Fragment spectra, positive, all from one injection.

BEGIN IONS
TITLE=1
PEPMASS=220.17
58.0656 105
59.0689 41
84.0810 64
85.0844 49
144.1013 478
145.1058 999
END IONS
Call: Fragments with one fitting formula: 84.0810 C5H10N+, 58.0656 C3H8N+. RT = 9.5 min

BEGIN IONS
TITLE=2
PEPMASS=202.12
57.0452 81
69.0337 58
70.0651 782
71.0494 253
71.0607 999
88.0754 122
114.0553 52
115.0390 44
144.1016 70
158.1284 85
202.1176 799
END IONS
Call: Fragments with one fitting formula: 158.1284 C7H16N3O+, 144.1016 C7H14NO2+, 114.0553 C5H8NO2+, 88.0754 C4H10NO+, 71.0607 C3H7N2+, 71.0494 C4H7O+, 70.0651 C4H8N+, 69.0337 C4H5O+, 57.0452 C2H5N2+. RT = 9.5 min

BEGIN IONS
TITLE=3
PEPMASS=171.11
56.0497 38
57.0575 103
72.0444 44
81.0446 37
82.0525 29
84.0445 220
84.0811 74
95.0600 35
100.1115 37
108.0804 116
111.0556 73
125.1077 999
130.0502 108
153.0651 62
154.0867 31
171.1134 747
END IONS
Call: Fragments with one fitting formula: 111.0556 C5H7N2O+. RT = 9.5 min

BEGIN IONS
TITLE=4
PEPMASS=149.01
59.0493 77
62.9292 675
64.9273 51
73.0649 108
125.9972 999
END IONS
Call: Not annotated. RT = 9.5 min

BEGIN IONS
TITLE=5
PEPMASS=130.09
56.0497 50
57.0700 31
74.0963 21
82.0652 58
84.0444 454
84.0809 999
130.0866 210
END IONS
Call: Unknown. RT = 9.5 min

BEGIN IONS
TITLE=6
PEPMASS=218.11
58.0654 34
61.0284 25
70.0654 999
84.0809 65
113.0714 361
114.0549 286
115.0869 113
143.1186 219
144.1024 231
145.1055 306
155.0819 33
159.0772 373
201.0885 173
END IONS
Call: Fragments with one fitting formula: 144.1024 C7H14NO2+. RT = 9.6 min

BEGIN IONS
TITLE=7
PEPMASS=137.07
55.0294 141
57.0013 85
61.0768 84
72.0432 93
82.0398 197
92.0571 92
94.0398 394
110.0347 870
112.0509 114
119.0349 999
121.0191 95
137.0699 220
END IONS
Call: Fragments with one fitting formula: 94.0398 C4H4N3+, 82.0398 C3H4N3+, 55.0294 C2H3N2+. RT = 9.6 min

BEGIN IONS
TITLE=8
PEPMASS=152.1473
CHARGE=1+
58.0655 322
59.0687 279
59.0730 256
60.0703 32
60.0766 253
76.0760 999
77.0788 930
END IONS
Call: The ion is C6H19N2O2+. The selected precursor is its M+1 isotope peak. RT = 9.6 min

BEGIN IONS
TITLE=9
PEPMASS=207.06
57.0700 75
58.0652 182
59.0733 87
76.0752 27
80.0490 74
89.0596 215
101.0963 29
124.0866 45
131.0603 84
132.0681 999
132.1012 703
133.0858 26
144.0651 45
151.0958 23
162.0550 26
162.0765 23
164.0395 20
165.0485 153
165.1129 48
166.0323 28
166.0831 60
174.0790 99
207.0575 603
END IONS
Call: Fragments with one fitting formula: 131.0603 C8H7N2+, 80.0490 C5H6N+. RT = 9.6 min

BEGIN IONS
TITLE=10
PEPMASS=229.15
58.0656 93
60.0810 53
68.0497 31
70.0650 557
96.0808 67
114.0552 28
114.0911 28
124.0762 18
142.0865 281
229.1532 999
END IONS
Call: Fragments with one fitting formula: 96.0808 C6H10N+, 70.0650 C4H8N+, 68.0497 C4H6N+, 60.0810 C3H10N+, 58.0656 C3H8N+. RT = 9.6 min

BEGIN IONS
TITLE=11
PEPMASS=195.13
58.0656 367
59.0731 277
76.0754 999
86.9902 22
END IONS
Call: Unknown. RT = 9.6 min

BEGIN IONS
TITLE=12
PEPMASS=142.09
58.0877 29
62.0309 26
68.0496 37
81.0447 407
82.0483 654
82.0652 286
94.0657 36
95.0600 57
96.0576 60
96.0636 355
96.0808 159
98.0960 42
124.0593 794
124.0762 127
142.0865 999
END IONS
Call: Unassigned. RT = 9.6 min

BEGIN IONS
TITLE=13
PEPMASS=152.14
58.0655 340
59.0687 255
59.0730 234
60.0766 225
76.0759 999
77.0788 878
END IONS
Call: Fragments with one fitting formula: 76.0759 C3H10NO+, 58.0655 C3H8N+. RT = 9.6 min

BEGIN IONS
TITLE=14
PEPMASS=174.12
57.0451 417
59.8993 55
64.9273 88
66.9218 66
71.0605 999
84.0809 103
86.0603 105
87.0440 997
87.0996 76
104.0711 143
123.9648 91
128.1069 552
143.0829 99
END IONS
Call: No annotation. RT = 9.6 min

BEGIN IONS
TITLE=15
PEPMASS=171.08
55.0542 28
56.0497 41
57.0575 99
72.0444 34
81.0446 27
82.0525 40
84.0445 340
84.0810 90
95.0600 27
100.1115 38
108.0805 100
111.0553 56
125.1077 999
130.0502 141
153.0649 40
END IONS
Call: Fragments with one fitting formula: 108.0805 C7H10N+. RT = 9.6 min

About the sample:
Sample origin: Homo sapiens
Mass spectrometer: Q Exactive
Preparation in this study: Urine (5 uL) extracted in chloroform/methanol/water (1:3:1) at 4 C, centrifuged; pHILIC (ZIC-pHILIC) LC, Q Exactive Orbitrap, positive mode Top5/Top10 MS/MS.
Clinical group: resistant hypertension patients
Material: urine
Method: pHILIC, Q Exactive, positive mode MS/MS
Extract: chloroform/methanol/water (1:3:1)
Smoking: NonSmoker
Study: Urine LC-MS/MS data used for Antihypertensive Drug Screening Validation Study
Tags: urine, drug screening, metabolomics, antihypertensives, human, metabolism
